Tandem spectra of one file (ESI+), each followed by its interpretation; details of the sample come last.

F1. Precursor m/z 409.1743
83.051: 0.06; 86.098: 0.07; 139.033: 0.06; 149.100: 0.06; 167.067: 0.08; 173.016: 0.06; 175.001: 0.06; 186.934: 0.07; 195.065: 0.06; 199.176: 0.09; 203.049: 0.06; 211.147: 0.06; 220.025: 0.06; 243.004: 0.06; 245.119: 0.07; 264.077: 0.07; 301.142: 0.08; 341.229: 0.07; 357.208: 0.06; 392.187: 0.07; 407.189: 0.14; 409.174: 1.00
Best ion formula, uncertain: C21H26N2NaO5+. This ion alone may not settle the call. (p = 0.74). Observed at 351 s.

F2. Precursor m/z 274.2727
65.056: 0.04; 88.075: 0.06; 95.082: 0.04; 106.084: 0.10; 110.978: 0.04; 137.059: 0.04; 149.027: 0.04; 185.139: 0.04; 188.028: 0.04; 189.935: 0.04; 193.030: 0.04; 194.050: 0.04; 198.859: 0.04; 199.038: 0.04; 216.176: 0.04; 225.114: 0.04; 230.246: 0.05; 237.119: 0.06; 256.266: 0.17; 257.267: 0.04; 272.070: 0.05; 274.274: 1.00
Main product ions: 256.266 C16H34NO+, 106.084 C4H12NO2+. Best ion formula, uncertain: C16H36NO2+. Observed at 316 s.

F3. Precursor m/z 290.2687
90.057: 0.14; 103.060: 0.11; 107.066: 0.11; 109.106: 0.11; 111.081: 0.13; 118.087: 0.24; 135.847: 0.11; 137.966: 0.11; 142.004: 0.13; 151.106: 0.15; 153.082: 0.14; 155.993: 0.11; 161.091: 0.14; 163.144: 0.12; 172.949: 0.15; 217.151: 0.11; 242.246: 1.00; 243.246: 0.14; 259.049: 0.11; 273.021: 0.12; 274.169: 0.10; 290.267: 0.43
Best ion formula, uncertain: C16H36NO3+. Some main peaks are unassigned, so the spectrum may be mixed. Observed at 322 s.

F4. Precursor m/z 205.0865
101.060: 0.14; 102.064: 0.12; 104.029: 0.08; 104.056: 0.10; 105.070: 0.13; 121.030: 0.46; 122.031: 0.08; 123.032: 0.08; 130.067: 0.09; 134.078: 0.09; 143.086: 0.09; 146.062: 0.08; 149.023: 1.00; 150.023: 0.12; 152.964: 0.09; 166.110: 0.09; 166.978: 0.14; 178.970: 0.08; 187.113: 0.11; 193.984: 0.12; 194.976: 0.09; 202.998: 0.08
Precursor loses C4H8 to 149.023. Fragments: 149.023 C8H5O3+, 143.086 C11H11+, 121.030 C7H5O2+, 105.070 C8H9+, 101.060 C5H9O2+. Best ion formula, uncertain: C12H13O3+. (p = 0.84). Observed at 431 s.

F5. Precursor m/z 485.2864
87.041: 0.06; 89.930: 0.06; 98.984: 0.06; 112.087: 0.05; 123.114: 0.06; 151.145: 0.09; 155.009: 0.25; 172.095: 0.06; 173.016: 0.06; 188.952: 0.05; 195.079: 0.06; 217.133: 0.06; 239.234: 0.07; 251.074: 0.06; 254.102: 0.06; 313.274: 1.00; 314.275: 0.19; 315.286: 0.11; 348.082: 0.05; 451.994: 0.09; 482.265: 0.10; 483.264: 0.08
Assigned ions: 313.274 C19H37O3+, 155.009 C3H8O5P+, 98.984 H4O4P+. Probably LPG 16:0, C22H45O9P, as [M+H]+. (p = 0.75). Observed at 418 s.

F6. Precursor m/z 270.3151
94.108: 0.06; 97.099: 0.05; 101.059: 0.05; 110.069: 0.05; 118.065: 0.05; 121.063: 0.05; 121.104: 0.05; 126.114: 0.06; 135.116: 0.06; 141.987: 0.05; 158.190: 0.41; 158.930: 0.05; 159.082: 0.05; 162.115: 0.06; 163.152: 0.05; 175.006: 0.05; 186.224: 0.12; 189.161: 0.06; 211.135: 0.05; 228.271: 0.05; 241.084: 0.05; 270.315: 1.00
Fragment formulas: 228.271 C15H34N+, 186.224 C12H28N+, 158.190 C10H24N+. Best ion formula, uncertain: C18H40N+. Observed at 368 s.

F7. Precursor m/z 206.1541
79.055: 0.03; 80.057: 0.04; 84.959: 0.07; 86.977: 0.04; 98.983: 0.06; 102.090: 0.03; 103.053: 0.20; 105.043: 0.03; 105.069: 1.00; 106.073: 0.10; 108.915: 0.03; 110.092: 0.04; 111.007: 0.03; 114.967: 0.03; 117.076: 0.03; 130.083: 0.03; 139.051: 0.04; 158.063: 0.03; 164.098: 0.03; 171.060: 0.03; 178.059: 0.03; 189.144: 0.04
The ion is C13H20NO+. A better scan would help confirm this. (p = 0.97). Observed at 295 s.

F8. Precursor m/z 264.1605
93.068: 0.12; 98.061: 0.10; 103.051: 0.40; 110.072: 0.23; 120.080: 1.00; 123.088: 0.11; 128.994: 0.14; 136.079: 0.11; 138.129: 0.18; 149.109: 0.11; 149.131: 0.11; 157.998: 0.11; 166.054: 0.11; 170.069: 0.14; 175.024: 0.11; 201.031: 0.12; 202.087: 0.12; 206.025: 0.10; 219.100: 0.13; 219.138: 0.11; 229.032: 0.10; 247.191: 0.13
Precursor loses CH3NO to 219.138. Fragments: 219.100 C13H15O3+, 202.087 C12H12NO2+, 138.129 C9H16N+, 120.080 C8H10N+. C15H22NO3+; most likely C15H21NO3 as [M+H]+. No structure assigned. Some main peaks are unassigned, so the spectrum may be mixed. Observed at 300 s.

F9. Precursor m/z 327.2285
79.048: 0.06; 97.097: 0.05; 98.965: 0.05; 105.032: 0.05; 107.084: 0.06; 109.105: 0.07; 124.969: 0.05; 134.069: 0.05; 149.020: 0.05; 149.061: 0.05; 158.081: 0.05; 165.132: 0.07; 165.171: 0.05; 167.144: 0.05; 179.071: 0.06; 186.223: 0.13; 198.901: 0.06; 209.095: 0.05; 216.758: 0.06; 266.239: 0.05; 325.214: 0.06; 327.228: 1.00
Best ion formula, uncertain: C22H31O2+. A better scan would help confirm this. Observed at 435 s.

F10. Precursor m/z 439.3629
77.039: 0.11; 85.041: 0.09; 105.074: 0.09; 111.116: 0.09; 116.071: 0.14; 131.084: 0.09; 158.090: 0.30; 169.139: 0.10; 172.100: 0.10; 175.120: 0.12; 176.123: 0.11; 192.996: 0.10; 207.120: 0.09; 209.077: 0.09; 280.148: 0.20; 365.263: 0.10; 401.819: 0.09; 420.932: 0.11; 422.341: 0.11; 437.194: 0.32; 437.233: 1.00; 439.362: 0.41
The ion is C24H47N4O3+. A better scan would help confirm this. Some main peaks are unassigned, so the spectrum may be mixed. Observed at 387 s.

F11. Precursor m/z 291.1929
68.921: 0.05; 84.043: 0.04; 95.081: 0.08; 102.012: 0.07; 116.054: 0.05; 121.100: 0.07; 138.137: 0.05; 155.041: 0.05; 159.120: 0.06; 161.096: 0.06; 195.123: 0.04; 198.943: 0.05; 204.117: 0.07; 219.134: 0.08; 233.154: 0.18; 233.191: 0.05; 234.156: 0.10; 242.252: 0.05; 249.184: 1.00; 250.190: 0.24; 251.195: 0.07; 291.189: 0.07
Precursor loses C2H2O to 249.184. The ion is C18H27O3+. A better scan would help confirm this. (p = 0.95). Observed at 387 s.

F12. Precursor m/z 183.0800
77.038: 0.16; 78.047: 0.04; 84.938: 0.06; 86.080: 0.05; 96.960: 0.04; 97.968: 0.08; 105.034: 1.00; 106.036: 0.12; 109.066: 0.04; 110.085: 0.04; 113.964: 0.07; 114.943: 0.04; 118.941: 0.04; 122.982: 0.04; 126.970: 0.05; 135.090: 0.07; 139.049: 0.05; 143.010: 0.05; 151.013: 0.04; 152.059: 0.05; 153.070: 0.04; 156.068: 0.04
Precursor loses C6H6 to 105.034. Fragment formulas: 105.034 C7H5O+, 77.038 C6H5+. [M+H]+ of C13H10O; best candidate, uncertain: Benzophenone, O=C(c1ccccc1)c1ccccc1. (p = 0.57). Observed at 347 s.
Possible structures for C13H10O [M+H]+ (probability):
0.57 Benzophenone, O=C(c1ccccc1)c1ccccc1
0.43 something else

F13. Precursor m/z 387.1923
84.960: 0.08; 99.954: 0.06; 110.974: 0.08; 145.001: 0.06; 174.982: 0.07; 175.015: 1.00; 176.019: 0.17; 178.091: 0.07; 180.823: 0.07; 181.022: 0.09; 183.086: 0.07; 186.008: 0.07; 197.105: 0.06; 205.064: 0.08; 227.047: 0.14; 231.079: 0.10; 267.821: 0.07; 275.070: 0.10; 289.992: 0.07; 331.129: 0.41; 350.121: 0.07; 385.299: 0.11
Precursor loses C4H8 to 331.129. Main product ions: 331.129 C17H19N2O5+, 227.047 C12H7N2O3+, 205.064 C15H9O+. Best ion formula, uncertain: C21H27N2O5+. (p = 0.60). Observed at 352 s.

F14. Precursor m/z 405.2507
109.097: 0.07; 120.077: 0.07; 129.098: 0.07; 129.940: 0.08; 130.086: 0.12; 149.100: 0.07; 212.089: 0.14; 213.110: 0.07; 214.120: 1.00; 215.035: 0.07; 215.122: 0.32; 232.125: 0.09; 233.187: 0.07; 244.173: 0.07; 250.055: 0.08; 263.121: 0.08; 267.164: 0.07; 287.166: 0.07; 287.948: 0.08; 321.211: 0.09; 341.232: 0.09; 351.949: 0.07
Likely DEET, CCN(CC)C(=O)c1cccc(C)c1 (C12H17NO, [2M+Na]+). This ion alone may not settle the call. (p = 0.84). Observed at 295 s.

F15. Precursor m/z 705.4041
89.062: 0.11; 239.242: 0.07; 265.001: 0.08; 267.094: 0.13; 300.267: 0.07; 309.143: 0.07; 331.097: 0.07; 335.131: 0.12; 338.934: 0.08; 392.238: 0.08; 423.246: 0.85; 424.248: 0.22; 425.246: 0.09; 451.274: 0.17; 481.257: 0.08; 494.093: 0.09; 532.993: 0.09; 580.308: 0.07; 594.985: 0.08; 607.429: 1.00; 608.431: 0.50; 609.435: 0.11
Precursor loses H3PO4 to 607.429. Small ions: 89.062 C4H9O2+. Observed at 427 s.

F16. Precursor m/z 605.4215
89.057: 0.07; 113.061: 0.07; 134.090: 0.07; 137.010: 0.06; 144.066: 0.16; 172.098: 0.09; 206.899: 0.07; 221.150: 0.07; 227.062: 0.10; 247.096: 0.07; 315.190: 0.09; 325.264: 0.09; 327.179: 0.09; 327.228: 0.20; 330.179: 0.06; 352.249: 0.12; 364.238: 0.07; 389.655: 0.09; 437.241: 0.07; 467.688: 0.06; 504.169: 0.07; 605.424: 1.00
Best ion formula, uncertain: C30H62NaO10+. This ion alone may not settle the call. Observed at 438 s.

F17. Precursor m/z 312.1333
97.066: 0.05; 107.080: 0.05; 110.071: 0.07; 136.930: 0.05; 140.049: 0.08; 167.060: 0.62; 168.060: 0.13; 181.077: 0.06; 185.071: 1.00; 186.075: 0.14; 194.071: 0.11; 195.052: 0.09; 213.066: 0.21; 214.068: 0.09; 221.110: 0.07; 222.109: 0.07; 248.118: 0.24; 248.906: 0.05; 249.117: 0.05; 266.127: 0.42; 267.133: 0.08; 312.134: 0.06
Precursor loses CH2O2 to 266.127, CH2O2 + H2O to 248.118. Fragments: 185.071 C11H9N2O+, 167.060 C11H7N2+. [M+H]+ of C17H17N3O3; best candidate, uncertain: CC(C)C(NC(=O)c1cc2c(cn1)[nH]c1ccccc12)C(=O)O. (p = 0.55). Observed at 344 s.
Possible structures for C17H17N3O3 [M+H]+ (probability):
0.55 CC(C)C(NC(=O)c1cc2c(cn1)[nH]c1ccccc12)C(=O)O
0.05 CC(C)C(NC(=O)c1nccc2c1[nH]c1ccccc12)C(=O)O (in silico)
0.40 something else

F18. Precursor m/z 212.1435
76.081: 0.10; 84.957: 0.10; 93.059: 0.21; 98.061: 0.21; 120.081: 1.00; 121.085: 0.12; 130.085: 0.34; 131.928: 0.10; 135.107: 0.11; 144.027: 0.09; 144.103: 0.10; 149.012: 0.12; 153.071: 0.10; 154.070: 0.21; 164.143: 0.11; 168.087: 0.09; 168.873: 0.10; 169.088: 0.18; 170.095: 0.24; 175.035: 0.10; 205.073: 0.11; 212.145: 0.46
Precursor loses C3H6 to 170.095. C15H18N+; most likely C15H17N as [M+H]+. No structure assigned. (p = 0.81). Observed at 437 s.

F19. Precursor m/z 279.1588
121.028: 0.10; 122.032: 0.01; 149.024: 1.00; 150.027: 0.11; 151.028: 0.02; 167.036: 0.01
Fragment formulas: 149.024 C8H5O3+, 121.028 C7H5O2+. [M+H]+ of C16H22O4; a weak lead is Dibutyl phthalate, CCCCOC(=O)c1ccccc1C(=O)OCCCC or something close to it. (p = 0.52). Observed at 433 s.
Possible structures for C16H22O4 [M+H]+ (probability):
0.52 Dibutyl phthalate, CCCCOC(=O)c1ccccc1C(=O)OCCCC
0.15 Diisobutyl phthalate, CC(C)COC(=O)c1ccccc1C(=O)OCC(C)C
0.03 MEHP, CCCCC(CC)COC(=O)c1ccccc1C(=O)O
0.30 something else

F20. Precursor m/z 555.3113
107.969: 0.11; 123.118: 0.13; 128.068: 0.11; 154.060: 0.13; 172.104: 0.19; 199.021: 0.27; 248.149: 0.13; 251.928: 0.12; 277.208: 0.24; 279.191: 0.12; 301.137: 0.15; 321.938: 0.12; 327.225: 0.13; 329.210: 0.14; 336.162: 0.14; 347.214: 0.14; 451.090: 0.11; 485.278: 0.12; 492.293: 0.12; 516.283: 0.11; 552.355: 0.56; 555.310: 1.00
Best ion formula, uncertain: C27H48NaO10+. This ion alone may not settle the call. Some main peaks are unassigned, so the spectrum may be mixed. Observed at 436 s.

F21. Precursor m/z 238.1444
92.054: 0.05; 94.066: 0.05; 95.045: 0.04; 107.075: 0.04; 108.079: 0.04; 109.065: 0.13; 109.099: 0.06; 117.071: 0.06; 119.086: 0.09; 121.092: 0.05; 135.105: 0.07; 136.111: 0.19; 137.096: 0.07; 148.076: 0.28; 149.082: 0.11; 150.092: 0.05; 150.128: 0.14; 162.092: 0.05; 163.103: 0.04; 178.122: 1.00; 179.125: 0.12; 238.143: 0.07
Precursor loses C2H4O2 to 178.122. Main product ions: 178.122 C11H16NO+, 150.128 C10H16N+, 148.076 C9H10NO+, 136.111 C9H14N+. C13H20NO3+; most likely C13H19NO3 as [M+H]+. No structure assigned. (p = 0.80). Observed at 304 s.

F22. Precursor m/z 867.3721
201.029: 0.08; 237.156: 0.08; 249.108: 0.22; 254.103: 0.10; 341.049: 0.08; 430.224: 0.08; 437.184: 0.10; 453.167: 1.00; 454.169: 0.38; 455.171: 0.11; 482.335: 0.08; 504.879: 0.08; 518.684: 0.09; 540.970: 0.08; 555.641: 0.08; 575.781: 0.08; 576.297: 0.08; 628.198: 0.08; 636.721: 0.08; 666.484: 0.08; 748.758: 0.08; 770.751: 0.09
Best ion formula, uncertain: C46H52N8NaO8+. This ion alone may not settle the call. (p = 0.50). Observed at 359 s.

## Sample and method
Source given for the study: environmental samples
Instrument: maXis
Preparation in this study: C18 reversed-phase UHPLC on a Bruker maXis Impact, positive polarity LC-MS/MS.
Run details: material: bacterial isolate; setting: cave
Dataset: Cave Bacteria Metabolic Profiling
Accession: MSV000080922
